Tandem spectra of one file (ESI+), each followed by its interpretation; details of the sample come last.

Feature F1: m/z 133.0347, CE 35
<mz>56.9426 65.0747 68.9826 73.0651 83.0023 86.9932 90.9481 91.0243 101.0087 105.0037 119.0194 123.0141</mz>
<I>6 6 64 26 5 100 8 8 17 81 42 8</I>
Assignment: Probably not a sample metabolite as such: magnesium adduct ion, MgC3H9O4+. The spectrum may be mixed. Elutes at 580 s.

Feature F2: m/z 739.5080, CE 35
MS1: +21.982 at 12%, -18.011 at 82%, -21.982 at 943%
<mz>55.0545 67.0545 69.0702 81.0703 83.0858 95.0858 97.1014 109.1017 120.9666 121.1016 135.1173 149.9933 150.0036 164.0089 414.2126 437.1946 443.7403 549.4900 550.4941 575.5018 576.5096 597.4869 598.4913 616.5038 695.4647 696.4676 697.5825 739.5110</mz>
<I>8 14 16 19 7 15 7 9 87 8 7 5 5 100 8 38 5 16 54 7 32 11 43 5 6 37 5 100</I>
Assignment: Probably PE 34:2, C39H74NO8P, as [M+Na]+. What was isolated is the M+1 isotope of that ion. Elutes at 580 s.

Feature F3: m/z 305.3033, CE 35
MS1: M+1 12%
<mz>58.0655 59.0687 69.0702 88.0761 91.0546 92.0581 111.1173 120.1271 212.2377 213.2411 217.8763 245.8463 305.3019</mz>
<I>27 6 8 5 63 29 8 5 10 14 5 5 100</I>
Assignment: Ion formula C21H38N+; adduct and structure open. What was isolated is the M+1 isotope of that ion. Elutes at 583 s.

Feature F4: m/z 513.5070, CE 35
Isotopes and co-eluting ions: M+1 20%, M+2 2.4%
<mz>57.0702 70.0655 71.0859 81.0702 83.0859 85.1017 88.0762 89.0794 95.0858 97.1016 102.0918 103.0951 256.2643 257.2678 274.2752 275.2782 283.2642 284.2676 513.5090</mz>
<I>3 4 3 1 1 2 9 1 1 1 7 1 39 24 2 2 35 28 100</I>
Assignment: Ion formula C32H66NO3+; adduct and structure open. What was isolated is the M+1 isotope of that ion. Elutes at 584 s.

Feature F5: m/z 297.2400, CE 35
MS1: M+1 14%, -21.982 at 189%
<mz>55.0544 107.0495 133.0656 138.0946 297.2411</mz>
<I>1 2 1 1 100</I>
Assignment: Ion formula C16H34NaO3+; adduct and structure open. This ion alone may not settle the call. Elutes at 585 s.

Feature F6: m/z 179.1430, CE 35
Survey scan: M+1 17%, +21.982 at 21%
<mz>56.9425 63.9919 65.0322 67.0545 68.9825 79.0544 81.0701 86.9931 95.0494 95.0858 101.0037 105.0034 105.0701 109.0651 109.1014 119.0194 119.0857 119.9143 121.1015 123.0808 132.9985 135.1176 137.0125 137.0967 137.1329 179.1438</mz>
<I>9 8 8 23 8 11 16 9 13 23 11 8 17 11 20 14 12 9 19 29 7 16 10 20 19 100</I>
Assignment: Likely formula C12H18O ([M+H]+, ion C12H19O+). Elutes at 585 s.
Annotated peaks: 179.1438: C12H19O+ precursor | 137.1329: C10H17+ loss of C2H2O | 137.0967: C9H13O+ loss of C3H6 | 135.1176: C10H15+ loss of C2H4O | 123.0808: C8H11O+ loss of C4H8 | 121.1015: C9H13+ loss of C3H6O | 119.0857: C9H11+ loss of C3H8O | 109.1014: C8H13+ loss of C4H6O | 109.0651: C7H9O+ loss of C5H10 | 105.0701: C8H9+ loss of C4H10O | 95.0858: C7H11+ loss of C5H8O | 95.0494: C6H7O+ loss of C6H12 | 81.0701: C6H9+ loss of C6H10O | 79.0544: C6H7+ | 67.0545: C5H7+

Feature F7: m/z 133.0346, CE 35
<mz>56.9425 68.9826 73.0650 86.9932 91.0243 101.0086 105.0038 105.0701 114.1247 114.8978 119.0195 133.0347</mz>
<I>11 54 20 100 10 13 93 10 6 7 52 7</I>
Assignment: Probably not a sample metabolite as such: magnesium adduct ion, MgC3H9O4+. The spectrum may be mixed. Elutes at 585 s.

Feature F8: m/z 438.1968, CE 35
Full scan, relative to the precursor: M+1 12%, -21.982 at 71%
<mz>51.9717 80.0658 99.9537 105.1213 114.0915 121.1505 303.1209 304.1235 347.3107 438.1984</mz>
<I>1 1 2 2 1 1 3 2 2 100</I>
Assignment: Tentative composition C24H30NaO6+. What was isolated is the M+1 isotope of that ion. Elutes at 586 s.

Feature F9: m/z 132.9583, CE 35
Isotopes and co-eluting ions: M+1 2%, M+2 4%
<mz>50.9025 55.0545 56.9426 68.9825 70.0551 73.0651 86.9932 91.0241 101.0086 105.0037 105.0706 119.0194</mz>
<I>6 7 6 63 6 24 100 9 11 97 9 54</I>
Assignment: Unassigned. Elutes at 587 s.

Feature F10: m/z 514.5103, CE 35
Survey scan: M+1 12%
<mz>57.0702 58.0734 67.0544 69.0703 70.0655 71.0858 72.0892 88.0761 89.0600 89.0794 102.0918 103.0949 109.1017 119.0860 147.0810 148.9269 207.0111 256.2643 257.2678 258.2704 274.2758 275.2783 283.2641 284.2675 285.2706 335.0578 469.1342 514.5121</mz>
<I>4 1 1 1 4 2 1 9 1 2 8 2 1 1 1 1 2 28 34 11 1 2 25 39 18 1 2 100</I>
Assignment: Tentative composition C32H66NO3+. What was isolated is the M+2 isotope of that ion. Elutes at 589 s.

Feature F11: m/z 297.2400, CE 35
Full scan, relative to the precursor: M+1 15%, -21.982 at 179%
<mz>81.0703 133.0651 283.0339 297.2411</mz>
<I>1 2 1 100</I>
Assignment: Ion formula C16H34NaO3+; adduct and structure open. This ion alone may not settle the call. Elutes at 590 s.

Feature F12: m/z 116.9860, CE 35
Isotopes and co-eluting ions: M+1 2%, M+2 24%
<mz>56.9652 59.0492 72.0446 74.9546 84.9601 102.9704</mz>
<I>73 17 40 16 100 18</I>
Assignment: Reads as inorganic or metal-containing ion. Elutes at 590 s.

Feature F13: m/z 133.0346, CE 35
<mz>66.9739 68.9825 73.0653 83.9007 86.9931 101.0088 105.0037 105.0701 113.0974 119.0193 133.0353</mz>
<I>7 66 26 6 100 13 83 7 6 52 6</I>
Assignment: Probably not a sample metabolite as such: magnesium adduct ion, MgC3H9O4+. The spectrum may be mixed. Elutes at 590 s.

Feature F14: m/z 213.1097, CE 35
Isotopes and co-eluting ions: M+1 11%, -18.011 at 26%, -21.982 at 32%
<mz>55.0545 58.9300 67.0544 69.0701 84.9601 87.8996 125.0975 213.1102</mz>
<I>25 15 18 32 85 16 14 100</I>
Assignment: Ion formula C9H18NaO4+; adduct and structure open. This ion alone may not settle the call. Elutes at 591 s.

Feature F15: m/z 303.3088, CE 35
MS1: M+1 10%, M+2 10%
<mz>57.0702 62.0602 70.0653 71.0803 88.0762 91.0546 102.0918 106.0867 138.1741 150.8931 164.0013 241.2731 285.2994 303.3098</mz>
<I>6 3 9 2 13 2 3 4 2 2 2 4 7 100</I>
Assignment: Ion formula C18H40NO2+; adduct and structure open. What was isolated is the M+1 isotope of that ion. Elutes at 592 s.

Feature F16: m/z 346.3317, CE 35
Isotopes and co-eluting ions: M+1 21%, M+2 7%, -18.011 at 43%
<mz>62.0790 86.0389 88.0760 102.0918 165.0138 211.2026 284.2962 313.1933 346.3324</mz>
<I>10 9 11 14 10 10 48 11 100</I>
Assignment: Tentative composition C20H44NO3+. Elutes at 592 s.
Annotated peaks: 346.3324: C20H44NO3+ precursor | 284.2962: C18H38NO+ loss of C2H6O2 | 102.0918: C5H12NO+ | 88.0760: C4H10NO+
Possible structures (probability): 2-[2-(2-hydroxyethoxy)ethyl-tetradecylamino]ethanol, CCCCCCCCCCCCCCN(CCO)CCOCCO as [M+H]+, p=11% | butyl-(2-hydroxydodecyl)-bis(2-hydroxyethyl)azanium, CCCCCCCCCCC(O)C[N+](CCO)(CCO)CCCC as [M]+, p=3% | bis(2-hydroxyethyl)-(2-hydroxypentadecyl)-methylazanium, CCCCCCCCCCCCCC(O)C[N+](C)(CCO)CCO as [M]+, p=3% | none of these, p=83%

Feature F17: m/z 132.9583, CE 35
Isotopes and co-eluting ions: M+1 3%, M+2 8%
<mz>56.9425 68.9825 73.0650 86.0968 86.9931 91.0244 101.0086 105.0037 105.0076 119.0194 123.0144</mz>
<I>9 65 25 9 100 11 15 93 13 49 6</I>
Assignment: Unassigned. Elutes at 592 s.

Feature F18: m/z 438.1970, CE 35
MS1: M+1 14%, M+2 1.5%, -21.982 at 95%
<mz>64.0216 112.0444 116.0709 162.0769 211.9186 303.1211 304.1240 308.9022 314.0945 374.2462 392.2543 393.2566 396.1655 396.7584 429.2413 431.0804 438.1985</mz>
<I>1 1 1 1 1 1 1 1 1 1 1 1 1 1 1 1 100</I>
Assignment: Tentative composition C24H30NaO6+. What was isolated is the M+1 isotope of that ion. Elutes at 592 s.

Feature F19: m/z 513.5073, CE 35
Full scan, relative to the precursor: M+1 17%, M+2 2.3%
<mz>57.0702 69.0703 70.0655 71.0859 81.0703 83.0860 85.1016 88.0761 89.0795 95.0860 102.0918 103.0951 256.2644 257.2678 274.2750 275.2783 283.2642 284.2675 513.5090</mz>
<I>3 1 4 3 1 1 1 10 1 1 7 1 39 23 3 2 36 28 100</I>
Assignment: Ion formula C32H66NO3+; adduct and structure open. What was isolated is the M+1 isotope of that ion. Elutes at 593 s.

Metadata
Organism: Vibrio cholerae
Acquired on: Thermo Fusion Orbitrap
Method: rp pos
Strain: N16961 background
Material: bacterial cells
Sample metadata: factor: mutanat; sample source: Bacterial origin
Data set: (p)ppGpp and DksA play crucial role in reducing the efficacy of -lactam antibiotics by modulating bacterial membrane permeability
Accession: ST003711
